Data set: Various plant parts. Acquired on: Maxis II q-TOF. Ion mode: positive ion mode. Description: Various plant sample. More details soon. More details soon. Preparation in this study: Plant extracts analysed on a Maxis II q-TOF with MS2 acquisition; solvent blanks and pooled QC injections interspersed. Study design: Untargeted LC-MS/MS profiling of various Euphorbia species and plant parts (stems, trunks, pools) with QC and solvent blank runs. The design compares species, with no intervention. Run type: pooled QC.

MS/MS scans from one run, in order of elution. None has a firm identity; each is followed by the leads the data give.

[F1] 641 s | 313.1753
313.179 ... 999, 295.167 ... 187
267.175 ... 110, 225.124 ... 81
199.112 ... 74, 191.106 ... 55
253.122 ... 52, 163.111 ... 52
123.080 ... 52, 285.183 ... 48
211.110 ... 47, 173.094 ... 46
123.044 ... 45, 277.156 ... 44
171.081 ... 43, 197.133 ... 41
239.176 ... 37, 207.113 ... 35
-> Tentative composition C20H25O3+.
Peak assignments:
313.179 C20H25O3+ (precursor)
295.167 C20H23O2+
285.183 C19H25O2+
277.156 C20H21O+
267.175 C19H23O+
253.122 C17H17O2+
211.110 C15H15O+
199.112 C14H15O+
197.133 C15H17+
191.106 C12H15O2+
173.094 C12H13O+
171.081 C12H11O+
163.111 C11H15O+
123.080 C8H11O+
123.044 C7H7O2+

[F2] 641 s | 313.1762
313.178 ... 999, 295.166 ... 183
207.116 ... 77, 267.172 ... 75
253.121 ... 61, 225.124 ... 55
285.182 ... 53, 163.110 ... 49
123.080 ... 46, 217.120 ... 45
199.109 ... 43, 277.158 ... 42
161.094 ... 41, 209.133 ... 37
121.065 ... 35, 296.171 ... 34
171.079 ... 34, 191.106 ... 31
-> Tentative composition C20H25O3+.
Peak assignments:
313.178 C20H25O3+ (precursor)
295.166 C20H23O2+
285.182 C19H25O2+
277.158 C20H21O+
267.172 C19H23O+
253.121 C17H17O2+
217.120 C14H17O2+
209.133 C16H17+
207.116 C16H15+
191.106 C12H15O2+
171.079 C12H11O+
163.110 C11H15O+
161.094 C11H13O+
123.080 C8H11O+
121.065 C8H9O+

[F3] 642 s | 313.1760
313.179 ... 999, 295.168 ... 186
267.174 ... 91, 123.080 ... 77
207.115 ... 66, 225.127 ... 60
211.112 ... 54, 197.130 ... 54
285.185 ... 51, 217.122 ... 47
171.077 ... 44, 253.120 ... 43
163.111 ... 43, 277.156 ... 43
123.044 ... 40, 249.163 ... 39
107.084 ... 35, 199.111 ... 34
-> Tentative composition C20H25O3+. This scan alone may not settle the call.
Peak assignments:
313.179 C20H25O3+ (precursor)
295.168 C20H23O2+
285.185 C19H25O2+
277.156 C20H21O+
267.174 C19H23O+
253.120 C17H17O2+
249.163 C19H21+
225.127 C16H17O+
217.122 C14H17O2+
211.112 C15H15O+
207.115 C16H15+
199.111 C14H15O+
163.111 C11H15O+
123.080 C8H11O+
123.044 C7H7O2+
107.084 C8H11+

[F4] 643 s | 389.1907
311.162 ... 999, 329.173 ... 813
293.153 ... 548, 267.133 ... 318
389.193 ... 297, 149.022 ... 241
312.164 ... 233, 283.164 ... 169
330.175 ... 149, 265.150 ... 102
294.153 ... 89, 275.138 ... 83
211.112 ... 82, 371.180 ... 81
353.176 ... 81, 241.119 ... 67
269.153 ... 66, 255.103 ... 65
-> Likely formula C22H28O6 ([M+H]+, ion C22H29O6+).
Peak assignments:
389.193 C22H29O6+ (precursor)
371.180 C22H27O5+
353.176 C22H25O4+
329.173 C20H25O4+
311.162 C20H23O3+
293.153 C20H21O2+
269.153 C18H21O2+
255.103 C16H15O3+
211.112 C15H15O+
149.022 C8H5O3+

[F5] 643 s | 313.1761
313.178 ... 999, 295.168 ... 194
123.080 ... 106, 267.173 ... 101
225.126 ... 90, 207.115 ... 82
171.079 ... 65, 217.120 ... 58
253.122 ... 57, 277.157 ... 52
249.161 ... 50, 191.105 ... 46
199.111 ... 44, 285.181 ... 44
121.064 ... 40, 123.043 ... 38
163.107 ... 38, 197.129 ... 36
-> Tentative composition C20H25O3+. This scan alone may not settle the call.
Peak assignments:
313.178 C20H25O3+ (precursor)
295.168 C20H23O2+
285.181 C19H25O2+
277.157 C20H21O+
267.173 C19H23O+
253.122 C17H17O2+
249.161 C19H21+
225.126 C16H17O+
217.120 C14H17O2+
207.115 C16H15+
199.111 C14H15O+
191.105 C12H15O2+
171.079 C12H11O+
123.080 C8H11O+
123.043 C7H7O2+
121.064 C8H9O+

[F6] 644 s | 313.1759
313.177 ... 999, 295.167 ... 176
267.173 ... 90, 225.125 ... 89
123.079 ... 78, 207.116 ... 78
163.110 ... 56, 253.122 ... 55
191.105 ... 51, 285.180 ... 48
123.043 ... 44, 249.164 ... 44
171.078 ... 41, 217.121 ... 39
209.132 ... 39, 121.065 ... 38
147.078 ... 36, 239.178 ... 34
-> Tentative composition C20H25O3+. This scan alone may not settle the call.
Peak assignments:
313.177 C20H25O3+ (precursor)
295.167 C20H23O2+
267.173 C19H23O+
253.122 C17H17O2+
249.164 C19H21+
239.178 C18H23+
225.125 C16H17O+
217.121 C14H17O2+
209.132 C16H17+
207.116 C16H15+
191.105 C12H15O2+
163.110 C11H15O+
123.079 C8H11O+
123.043 C7H7O2+
121.065 C8H9O+

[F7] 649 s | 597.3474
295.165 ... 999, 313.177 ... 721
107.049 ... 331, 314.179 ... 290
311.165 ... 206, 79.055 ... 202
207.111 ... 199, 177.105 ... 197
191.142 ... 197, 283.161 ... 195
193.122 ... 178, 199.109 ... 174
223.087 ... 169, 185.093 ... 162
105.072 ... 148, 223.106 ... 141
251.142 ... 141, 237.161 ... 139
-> Not annotated.

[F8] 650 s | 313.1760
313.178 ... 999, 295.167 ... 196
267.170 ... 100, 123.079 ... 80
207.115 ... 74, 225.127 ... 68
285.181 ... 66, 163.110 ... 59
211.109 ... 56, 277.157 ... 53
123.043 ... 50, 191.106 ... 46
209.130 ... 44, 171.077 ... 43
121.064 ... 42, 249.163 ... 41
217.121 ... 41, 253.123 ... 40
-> Tentative composition C20H25O3+. This scan alone may not settle the call.
Peak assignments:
313.178 C20H25O3+ (precursor)
295.167 C20H23O2+
277.157 C20H21O+
253.123 C17H17O2+
249.163 C19H21+
225.127 C16H17O+
217.121 C14H17O2+
211.109 C15H15O+
209.130 C16H17+
207.115 C16H15+
191.106 C12H15O2+
163.110 C11H15O+
123.079 C8H11O+
123.043 C7H7O2+
121.064 C8H9O+
